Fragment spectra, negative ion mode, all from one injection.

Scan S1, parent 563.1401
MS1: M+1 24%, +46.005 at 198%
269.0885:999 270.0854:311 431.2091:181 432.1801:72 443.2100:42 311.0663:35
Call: Composition C26H27O14-; not identified further. This scan alone may not settle the call. Confidence 0.97. It comes off at 46.3 min. CE 35.
Possible structures for C26H28O14 [M-H]- (probability): Apiin, O=c1cc(-c2ccc(O)cc2)oc2cc(OC3OC(CO)C(O)C(O)C3OC3OCC(O)(CO)C3O)cc(O)c12 (12%); O=c1cc(-c2ccc(O)cc2)oc2cc(OC3OC(CO)C(OC4OCC(O)(CO)C4O)C(O)C3O)cc(O)c12 (3%); O=c1cc(-c2ccc(OC3OC(CO)C(OC4OC(CO)C(O)C4O)C(O)C3O)cc2)oc2cc(O)cc(O)c12 (3%); not listed (82%)
Peak formulas, by exact mass: 269.0885 = C9H17O9-

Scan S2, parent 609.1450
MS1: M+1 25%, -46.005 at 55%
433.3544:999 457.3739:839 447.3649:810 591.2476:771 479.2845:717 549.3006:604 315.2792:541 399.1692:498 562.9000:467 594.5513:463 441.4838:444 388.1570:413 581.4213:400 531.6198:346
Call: Best ion formula, uncertain: C27H29O16-. This scan alone may not settle the call. Some main peaks are unassigned, so the spectrum may be mixed. It comes off at 46.4 min. CE 35.

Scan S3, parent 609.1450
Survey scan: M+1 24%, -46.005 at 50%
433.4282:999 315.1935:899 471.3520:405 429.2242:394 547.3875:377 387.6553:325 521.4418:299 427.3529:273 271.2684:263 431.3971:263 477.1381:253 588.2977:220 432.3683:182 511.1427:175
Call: Best ion formula, uncertain: C27H29O16-. Some main peaks are unassigned, so the spectrum may be mixed. It comes off at 46.4 min. CE 35.

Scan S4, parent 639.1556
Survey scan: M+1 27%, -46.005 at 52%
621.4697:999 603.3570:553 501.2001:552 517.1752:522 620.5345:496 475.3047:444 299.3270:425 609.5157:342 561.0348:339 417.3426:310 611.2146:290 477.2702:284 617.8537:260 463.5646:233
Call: Best ion formula, uncertain: C28H31O17-. This scan alone may not settle the call. Some main peaks are unassigned, so the spectrum may be mixed. It comes off at 46.4 min. CE 35.

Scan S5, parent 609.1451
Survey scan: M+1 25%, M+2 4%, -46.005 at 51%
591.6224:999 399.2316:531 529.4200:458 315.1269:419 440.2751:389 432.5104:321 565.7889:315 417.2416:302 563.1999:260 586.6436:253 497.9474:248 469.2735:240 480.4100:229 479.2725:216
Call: Best ion formula, uncertain: C27H29O16-. Some main peaks are unassigned, so the spectrum may be mixed. It comes off at 46.4 min. CE 35.

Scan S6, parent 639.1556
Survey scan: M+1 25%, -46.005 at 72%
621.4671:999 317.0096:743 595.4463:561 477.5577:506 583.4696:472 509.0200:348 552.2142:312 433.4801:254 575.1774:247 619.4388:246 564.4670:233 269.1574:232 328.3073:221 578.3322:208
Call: Best ion formula, uncertain: C28H31O17-. Some main peaks are unassigned, so the spectrum may be mixed. It comes off at 46.4 min. CE 35.

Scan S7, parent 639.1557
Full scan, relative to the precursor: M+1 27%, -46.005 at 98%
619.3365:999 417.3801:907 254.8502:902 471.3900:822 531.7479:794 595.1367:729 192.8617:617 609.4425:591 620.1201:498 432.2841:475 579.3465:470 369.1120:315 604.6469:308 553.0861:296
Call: Best ion formula, uncertain: C28H31O17-. Some main peaks are unassigned, so the spectrum may be mixed. It comes off at 46.5 min. CE 35.

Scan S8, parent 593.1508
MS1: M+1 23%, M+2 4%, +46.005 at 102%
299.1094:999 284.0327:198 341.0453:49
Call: Composition C27H29O15-; not identified further. This scan alone may not settle the call. It comes off at 46.5 min. CE 35.

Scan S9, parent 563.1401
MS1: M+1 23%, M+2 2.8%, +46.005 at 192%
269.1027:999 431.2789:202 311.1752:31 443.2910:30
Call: Composition C26H27O14-; not identified further. This scan alone may not settle the call. Confidence 0.97. It comes off at 46.5 min. CE 35.
Possible structures for C26H28O14 [M-H]- (probability): Apiin, O=c1cc(-c2ccc(O)cc2)oc2cc(OC3OC(CO)C(O)C(O)C3OC3OCC(O)(CO)C3O)cc(O)c12 (12%); O=c1cc(-c2ccc(O)cc2)oc2cc(OC3OC(CO)C(OC4OCC(O)(CO)C4O)C(O)C3O)cc(O)c12 (3%); O=c1cc(-c2ccc(OC3OC(CO)C(OC4OC(CO)C(O)C4O)C(O)C3O)cc2)oc2cc(O)cc(O)c12 (3%); not listed (82%)
Peak formulas, by exact mass: 269.1027 = C13H17O6-

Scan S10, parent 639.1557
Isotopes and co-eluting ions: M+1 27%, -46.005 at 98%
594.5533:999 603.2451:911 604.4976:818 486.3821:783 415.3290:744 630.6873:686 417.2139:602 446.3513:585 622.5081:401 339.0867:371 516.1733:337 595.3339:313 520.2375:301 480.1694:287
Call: Best ion formula, uncertain: C28H31O17-. Some main peaks are unassigned, so the spectrum may be mixed. It comes off at 46.5 min. CE 35.

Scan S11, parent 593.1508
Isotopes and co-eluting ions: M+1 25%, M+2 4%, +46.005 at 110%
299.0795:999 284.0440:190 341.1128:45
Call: Composition C27H29O15-; not identified further. This scan alone may not settle the call. It comes off at 46.5 min. CE 35.

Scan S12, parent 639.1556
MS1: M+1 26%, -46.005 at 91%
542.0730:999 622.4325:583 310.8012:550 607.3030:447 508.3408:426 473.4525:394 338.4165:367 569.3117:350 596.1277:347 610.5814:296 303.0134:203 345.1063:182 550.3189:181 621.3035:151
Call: Composition C28H31O17-; not identified further. Some main peaks are unassigned, so the spectrum may be mixed. It comes off at 46.5 min. CE 35.

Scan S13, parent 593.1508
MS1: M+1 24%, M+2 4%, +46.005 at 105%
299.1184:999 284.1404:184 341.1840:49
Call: Composition C27H29O15-; not identified further. This scan alone may not settle the call. Some main peaks are unassigned, so the spectrum may be mixed. It comes off at 46.5 min. CE 35.

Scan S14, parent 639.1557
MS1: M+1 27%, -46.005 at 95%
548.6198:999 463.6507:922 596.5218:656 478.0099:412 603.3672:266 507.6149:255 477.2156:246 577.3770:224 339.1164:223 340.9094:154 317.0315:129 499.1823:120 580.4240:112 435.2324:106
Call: Best ion formula, uncertain: C28H31O17-. Some main peaks are unassigned, so the spectrum may be mixed. It comes off at 46.5 min. CE 35.

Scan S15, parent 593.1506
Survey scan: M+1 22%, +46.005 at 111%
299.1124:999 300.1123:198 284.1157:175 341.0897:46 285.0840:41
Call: Composition C27H29O15-; not identified further. This scan alone may not settle the call. Confidence 0.91. It comes off at 46.6 min. CE 35.
Peak formulas, by exact mass: 299.1124 = C14H19O7-; 285.0840 = C9H17O10-

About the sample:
Listed for the study as a whole: Petroselinum crispum, blank sample
Mass spectrometer: LTQ-FT (Thermo Fisher Scientific)
Sample: cultivar: Paramount; organism: Petroselinum crispum; treatment: cultivation shelf grown, 15N labeled; tissue: root
Dataset: LC-MS analysis of parsley
